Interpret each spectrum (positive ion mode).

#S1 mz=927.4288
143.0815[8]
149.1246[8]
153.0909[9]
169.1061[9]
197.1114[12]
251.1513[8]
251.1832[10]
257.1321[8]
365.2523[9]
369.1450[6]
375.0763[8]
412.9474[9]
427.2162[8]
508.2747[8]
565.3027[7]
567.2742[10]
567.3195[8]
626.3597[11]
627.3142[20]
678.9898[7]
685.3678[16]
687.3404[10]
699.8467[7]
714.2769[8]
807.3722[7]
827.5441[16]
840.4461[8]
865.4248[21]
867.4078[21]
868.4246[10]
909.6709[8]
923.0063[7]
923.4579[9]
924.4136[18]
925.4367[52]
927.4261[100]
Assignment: Best ion formula, uncertain: C47H68NaO17+. A better scan would help confirm this. Eluted at 6.0 min.

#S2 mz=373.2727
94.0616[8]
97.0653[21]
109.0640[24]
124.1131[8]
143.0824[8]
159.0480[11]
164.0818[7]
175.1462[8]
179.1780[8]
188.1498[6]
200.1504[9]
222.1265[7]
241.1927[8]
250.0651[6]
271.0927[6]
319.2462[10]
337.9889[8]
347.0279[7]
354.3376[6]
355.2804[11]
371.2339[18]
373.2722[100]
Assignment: Best ion formula, uncertain: C24H37O3+. Eluted at 6.0 min.

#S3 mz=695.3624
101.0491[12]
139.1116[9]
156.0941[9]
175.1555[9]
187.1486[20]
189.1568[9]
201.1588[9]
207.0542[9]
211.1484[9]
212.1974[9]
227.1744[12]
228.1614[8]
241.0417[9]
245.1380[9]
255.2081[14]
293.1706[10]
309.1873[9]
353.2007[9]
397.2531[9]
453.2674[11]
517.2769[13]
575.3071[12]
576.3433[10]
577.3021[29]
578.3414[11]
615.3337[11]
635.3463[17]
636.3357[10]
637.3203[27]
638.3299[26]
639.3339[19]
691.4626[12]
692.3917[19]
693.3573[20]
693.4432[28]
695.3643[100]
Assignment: Best ion formula, uncertain: C36H55O13+. A better scan would help confirm this. Eluted at 6.0 min.

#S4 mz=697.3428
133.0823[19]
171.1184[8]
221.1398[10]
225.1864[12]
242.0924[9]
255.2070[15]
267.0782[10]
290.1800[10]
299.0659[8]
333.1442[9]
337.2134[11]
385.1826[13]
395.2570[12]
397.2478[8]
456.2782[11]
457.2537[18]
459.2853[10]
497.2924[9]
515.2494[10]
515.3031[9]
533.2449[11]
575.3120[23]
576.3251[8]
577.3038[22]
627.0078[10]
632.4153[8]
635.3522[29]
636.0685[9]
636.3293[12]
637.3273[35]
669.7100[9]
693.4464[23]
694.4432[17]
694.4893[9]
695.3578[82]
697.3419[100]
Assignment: Best ion formula, uncertain: C33H54NaO14+. A better scan would help confirm this. Eluted at 6.0 min.

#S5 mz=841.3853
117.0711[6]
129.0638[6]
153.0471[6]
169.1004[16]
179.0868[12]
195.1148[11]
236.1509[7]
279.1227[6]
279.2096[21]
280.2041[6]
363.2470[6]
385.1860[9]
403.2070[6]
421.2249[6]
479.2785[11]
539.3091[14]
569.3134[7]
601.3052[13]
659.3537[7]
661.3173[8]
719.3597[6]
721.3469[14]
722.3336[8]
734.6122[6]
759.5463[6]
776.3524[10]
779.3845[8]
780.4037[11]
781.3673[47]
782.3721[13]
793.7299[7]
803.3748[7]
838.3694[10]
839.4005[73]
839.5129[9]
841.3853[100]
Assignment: Best ion formula, uncertain: C41H54N8NaO10+. A better scan would help confirm this. Eluted at 6.0 min.
Fragment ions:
  m/z 841.3853 precursor
  m/z 803.3748 C40H51N8O10+ (loss of CH3Na)
  m/z 779.3845 C40H52N8NaO7+ (loss of CH2O3)
  m/z 776.3524 C37H51N7NaO10+ (loss of C4H3N)
  m/z 279.2096 C21H27+
  m/z 236.1509 C11H18N5O+
  m/z 169.1004 C13H13+

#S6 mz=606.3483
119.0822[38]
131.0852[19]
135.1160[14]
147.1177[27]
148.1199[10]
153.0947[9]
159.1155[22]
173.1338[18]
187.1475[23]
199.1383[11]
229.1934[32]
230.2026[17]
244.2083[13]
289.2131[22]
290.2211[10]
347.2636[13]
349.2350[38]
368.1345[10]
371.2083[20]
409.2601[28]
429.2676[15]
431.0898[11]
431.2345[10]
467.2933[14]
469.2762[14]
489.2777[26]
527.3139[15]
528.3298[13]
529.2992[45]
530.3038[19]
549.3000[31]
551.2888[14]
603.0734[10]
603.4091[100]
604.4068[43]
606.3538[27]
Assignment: Best ion formula, uncertain: C29H52NO12+. A better scan would help confirm this. Eluted at 6.0 min.

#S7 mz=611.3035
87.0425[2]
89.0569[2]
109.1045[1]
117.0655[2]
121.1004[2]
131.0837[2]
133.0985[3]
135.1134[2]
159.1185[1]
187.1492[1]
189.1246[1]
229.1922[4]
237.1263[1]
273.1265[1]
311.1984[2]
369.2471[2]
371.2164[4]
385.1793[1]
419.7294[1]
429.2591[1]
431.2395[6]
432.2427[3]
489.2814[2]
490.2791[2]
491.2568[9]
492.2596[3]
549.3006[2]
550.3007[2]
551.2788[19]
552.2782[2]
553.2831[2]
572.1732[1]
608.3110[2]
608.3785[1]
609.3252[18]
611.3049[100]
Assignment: Best ion formula, uncertain: C29H48NaO12+. A better scan would help confirm this. Eluted at 6.0 min.
Fragment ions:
  m/z 611.3049 precursor
  m/z 551.2788 C27H44NaO10+ (loss of C2H4O2)
  m/z 549.3006 C28H46NaO9+ (loss of CH2O3)
  m/z 431.2395 C23H36NaO6+
  m/z 429.2591 C24H38NaO5+
  m/z 371.2164 C21H32NaO4+
  m/z 369.2471 C17H37O8+
  m/z 273.1265 C20H17O+
  m/z 237.1263 C17H17O+
  m/z 189.1246 C11H18NaO+
  m/z 121.1004 C9H13+

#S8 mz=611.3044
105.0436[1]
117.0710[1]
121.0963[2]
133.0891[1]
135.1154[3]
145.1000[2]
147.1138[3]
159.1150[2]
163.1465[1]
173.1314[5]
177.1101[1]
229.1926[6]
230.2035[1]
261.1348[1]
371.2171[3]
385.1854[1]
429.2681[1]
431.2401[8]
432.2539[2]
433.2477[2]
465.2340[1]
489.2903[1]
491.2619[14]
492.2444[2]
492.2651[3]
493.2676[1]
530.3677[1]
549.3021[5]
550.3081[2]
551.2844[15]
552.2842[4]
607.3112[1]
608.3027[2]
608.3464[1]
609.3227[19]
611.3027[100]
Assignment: Best ion formula, uncertain: C29H48NaO12+. A better scan would help confirm this. Eluted at 6.0 min.
Fragment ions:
  m/z 611.3027 precursor
  m/z 549.3021 C28H46NaO9+ (loss of CH2O3)
  m/z 489.2903 C21H45O12+
  m/z 465.2340 C21H37O11+
  m/z 431.2401 C23H36NaO6+
  m/z 429.2681 C19H41O10+
  m/z 385.1854 C19H29O8+
  m/z 371.2171 C21H32NaO4+
  m/z 173.1314 C13H17+
  m/z 145.1000 C11H13+

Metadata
Source: Homo sapiens
Acquired on: maXis
Study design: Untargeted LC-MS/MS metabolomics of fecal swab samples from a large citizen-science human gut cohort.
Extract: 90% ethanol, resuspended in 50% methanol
Clinical group: healthy
Material: feces
Title: AmericanGut3K dataset
Tags: Fecal
